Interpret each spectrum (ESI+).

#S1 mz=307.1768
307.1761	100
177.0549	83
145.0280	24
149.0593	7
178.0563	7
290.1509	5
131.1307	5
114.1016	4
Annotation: Assigned ions: 177.0549 C10H9O3+, 149.0593 C9H9O2+, 145.0280 C9H5O2+, 114.1016 C5H12N3+. [M+H]+ of C15H22N4O3, probably Feruloyl agmatine, COc1cc(C=CC(=O)NCCCCNC(=N)N)ccc1O. Class: Cinnamic acids and derivatives. It comes off at 92 s.
Chance of each structure for C15H22N4O3 [M+H]+: Feruloyl agmatine, COc1cc(C=CC(=O)NCCCCNC(=N)N)ccc1O, p=83% | something else, p=17%

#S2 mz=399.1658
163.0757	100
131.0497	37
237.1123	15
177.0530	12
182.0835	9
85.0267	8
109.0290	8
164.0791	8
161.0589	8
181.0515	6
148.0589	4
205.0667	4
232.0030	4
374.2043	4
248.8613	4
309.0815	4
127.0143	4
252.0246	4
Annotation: Mass differences fit C6H10O5 to 237.1123. Candidate ion formulas, none certain: C20H23N4O5+, score 0.46. It comes off at 98 s.

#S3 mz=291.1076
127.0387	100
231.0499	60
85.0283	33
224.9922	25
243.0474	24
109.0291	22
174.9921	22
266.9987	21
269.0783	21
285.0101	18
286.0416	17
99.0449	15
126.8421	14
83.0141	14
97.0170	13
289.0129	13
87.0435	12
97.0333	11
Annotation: Fragments: 231.0499 C9H11O7+, 127.0387 C6H7O3+, 109.0291 C6H5O2+, 99.0449 C5H7O2+, 87.0435 C4H7O2+, 85.0283 C4H5O2+. The ion is C12H19O8+. It comes off at 84 s.

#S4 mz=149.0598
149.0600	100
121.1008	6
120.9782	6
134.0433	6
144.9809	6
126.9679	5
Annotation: Best ion formula, uncertain: C9H9O2+. It comes off at 100 s.

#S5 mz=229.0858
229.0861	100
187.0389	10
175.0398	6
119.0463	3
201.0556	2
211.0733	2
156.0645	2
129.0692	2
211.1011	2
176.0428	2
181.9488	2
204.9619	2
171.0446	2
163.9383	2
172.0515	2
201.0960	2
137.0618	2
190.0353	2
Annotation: Mass differences fit C2H4 to 201.0556, C3H6 to 187.0389. Main product ions: 187.0389 C11H7O3+, 171.0446 C11H7O2+, 129.0692 C10H9+. The ion is C14H13O3+. It comes off at 98 s.

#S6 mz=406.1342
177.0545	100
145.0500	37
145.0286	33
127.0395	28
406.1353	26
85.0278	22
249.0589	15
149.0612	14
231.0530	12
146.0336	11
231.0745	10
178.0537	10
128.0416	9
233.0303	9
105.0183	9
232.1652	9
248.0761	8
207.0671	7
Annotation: Assigned ions: 177.0545 C10H9O3+, 145.0500 C6H9O4+, 145.0286 C9H5O2+, 127.0395 C6H7O3+. Best ion formula, uncertain: C16H24NO11+. It comes off at 86 s.

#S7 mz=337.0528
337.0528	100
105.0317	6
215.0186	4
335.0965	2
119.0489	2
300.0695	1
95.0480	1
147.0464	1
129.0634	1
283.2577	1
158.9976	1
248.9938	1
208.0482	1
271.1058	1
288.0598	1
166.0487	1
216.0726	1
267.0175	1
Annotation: The ion is C13H14NaO9+. Another ion of the same compound would help confirm this. It comes off at 95 s.

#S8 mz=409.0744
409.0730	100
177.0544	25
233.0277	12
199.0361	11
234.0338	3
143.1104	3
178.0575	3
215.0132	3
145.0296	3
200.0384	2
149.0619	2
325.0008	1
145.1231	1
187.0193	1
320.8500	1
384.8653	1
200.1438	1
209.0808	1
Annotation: Likely O-Feruloylgalactaric acid, COc1cc(C=CC(=O)OC(C(=O)O)C(O)C(O)C(O)C(=O)O)ccc1O or a close isomer (C16H18O11, [M+Na]+). A better scan would help confirm this. It comes off at 100 s.
Chance of each structure for C16H18O11 [M+Na]+: O-Feruloylgalactaric acid, COc1cc(C=CC(=O)OC(C(=O)O)C(O)C(O)C(O)C(=O)O)ccc1O, p=47% | something else, p=53%

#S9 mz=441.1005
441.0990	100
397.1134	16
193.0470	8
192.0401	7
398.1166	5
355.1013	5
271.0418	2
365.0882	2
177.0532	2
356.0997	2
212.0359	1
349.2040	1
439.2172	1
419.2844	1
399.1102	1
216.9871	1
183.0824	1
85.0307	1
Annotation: Fragment formulas: 355.1013 C16H19O9+, 271.0418 C9H12NaO8+, 193.0470 C8H10NaO4+. C17H22NaO12+; most likely C17H22O12 as [M+Na]+. No structure assigned. It comes off at 86 s.

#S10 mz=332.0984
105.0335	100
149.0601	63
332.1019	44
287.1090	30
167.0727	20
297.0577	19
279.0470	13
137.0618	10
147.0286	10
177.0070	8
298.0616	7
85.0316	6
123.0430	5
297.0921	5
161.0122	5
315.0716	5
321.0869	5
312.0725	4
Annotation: C13H18NO9+; most likely C13H14O9 as [M+NH4]+. No structure assigned. A better scan would help confirm this. It comes off at 82 s.
Chance of each structure for C13H14O9 [M+NH4]+: 2-benzoyloxy-3,4,5-trihydroxyhexanedioic acid, O=C(OC(C(=O)O)C(O)C(O)C(O)C(=O)O)c1ccccc1, p=40% | O=C(OC(C(O)C(=O)O)C(O)C(O)C(=O)O)c1ccccc1 (in silico), p=3% | something else, p=57%

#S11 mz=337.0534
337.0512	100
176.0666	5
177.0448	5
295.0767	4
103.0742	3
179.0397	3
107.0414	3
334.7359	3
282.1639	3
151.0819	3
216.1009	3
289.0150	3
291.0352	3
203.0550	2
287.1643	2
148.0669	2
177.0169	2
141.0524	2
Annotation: Best ion formula, uncertain: C13H14NaO9+. Another ion of the same compound would help confirm this. It comes off at 92 s.

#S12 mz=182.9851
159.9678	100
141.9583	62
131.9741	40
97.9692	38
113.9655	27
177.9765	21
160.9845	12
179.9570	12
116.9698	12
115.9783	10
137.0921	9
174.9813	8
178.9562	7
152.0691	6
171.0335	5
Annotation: Likely inorganic or metal-containing ion. It comes off at 102 s.

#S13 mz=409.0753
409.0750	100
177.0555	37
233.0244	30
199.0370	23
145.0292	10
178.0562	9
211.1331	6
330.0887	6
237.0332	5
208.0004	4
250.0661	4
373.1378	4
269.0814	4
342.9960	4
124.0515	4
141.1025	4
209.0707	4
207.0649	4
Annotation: The ion is C16H18NaO11+. A better scan would help confirm this. It comes off at 101 s.

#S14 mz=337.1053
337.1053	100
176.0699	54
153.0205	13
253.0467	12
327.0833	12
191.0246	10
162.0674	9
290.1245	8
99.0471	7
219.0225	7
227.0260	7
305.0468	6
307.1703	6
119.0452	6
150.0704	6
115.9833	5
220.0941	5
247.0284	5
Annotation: Best ion formula, uncertain: C18H18NaO5+. A better scan would help confirm this. It comes off at 105 s.

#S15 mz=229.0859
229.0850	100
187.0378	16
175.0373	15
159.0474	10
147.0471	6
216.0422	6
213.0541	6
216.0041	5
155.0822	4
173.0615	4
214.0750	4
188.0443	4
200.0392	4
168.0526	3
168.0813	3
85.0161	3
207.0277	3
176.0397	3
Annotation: Mass differences fit C3H6 to 187.0378. Best ion formula, uncertain: C14H13O3+. It comes off at 94 s.

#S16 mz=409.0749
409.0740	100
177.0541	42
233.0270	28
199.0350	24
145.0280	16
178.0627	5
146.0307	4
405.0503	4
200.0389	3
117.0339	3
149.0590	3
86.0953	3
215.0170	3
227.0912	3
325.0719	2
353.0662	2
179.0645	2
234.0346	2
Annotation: Assigned ions: 233.0270 C6H10NaO8+, 177.0541 C10H9O3+, 145.0280 C9H5O2+. [M+Na]+ of C16H18O11, probably O-Feruloylgalactaric acid, COc1cc(C=CC(=O)OC(C(=O)O)C(O)C(O)C(O)C(=O)O)ccc1O. Class: Organooxygen compounds. It comes off at 99 s.
Chance of each structure for C16H18O11 [M+Na]+: O-Feruloylgalactaric acid, COc1cc(C=CC(=O)OC(C(=O)O)C(O)C(O)C(O)C(=O)O)ccc1O, p=82% | something else, p=18%

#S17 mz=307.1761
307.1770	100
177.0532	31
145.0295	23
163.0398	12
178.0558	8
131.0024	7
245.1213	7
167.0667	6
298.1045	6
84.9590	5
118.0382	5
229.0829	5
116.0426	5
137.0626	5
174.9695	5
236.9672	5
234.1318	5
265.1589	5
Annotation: The ion is C15H23N4O3+. A better scan would help confirm this. It comes off at 94 s.

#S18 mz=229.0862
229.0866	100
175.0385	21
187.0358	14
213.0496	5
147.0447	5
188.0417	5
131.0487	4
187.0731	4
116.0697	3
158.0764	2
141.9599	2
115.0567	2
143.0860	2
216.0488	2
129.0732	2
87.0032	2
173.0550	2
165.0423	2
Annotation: The ion is C14H13O3+. It comes off at 84 s.

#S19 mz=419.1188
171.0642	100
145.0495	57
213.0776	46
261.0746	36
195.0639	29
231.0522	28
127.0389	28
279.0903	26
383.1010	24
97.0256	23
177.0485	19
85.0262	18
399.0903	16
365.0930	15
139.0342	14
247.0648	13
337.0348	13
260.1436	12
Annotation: Best ion formula, uncertain: C17H23O12+. A better scan would help confirm this. It comes off at 87 s.

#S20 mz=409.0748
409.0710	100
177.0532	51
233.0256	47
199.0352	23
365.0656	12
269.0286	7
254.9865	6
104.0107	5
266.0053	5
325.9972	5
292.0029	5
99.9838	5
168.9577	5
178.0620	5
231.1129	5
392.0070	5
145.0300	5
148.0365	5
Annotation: Unknown. It comes off at 93 s.

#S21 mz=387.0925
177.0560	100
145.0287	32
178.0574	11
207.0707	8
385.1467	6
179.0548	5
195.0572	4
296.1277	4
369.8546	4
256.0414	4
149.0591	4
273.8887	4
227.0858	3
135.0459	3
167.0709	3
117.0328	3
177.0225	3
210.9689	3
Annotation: The ion is C16H19O11+. A better scan would help confirm this. It comes off at 101 s.

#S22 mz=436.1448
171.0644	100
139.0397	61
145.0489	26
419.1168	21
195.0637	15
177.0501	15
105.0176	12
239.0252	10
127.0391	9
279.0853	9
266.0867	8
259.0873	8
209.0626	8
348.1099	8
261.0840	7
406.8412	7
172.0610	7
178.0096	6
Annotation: Mass differences fit NH3 to 419.1168. Assigned ions: 419.1168 C17H23O12+, 171.0644 C8H11O4+, 145.0489 C6H9O4+, 139.0397 C7H7O3+, 127.0391 C6H7O3+, 105.0176 C3H5O4+. C17H26NO12+; most likely C17H22O12 as [M+NH4]+. No structure assigned. It comes off at 89 s.

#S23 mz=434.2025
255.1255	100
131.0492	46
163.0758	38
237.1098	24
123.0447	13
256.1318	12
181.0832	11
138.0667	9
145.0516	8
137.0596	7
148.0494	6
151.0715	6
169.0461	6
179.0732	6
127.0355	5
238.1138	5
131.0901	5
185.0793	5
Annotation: Assigned ions: 163.0758 C10H11O2+, 137.0596 C8H9O2+, 131.0492 C9H7O+, 123.0447 C7H7O2+. Best ion formula, uncertain: C19H32NO10+. It comes off at 97 s.

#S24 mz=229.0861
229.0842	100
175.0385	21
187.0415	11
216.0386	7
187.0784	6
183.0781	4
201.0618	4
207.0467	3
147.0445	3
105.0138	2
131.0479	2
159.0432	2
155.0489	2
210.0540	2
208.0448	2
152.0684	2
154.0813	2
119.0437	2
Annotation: The ion is C14H13O3+. It comes off at 93 s.

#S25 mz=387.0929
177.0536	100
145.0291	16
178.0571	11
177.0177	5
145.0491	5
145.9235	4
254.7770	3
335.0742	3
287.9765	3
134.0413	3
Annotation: Tentatively O-Feruloylgalactaric acid, COc1cc(C=CC(=O)OC(C(=O)O)C(O)C(O)C(O)C(=O)O)ccc1O (C16H18O11, [M+H]+). Another ion of the same compound would help confirm this. It comes off at 89 s.

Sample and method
Species: Citrus sinensis
MS platform: maXis 4G
Preparation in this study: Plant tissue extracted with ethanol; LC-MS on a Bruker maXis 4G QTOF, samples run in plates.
Run details: material: Budwood; health: Sick; strain: Ruby Red; genotype: rootstock: 897 (Cleo x Flying Dragon Trifoliate); hlb disease rating: 4
Data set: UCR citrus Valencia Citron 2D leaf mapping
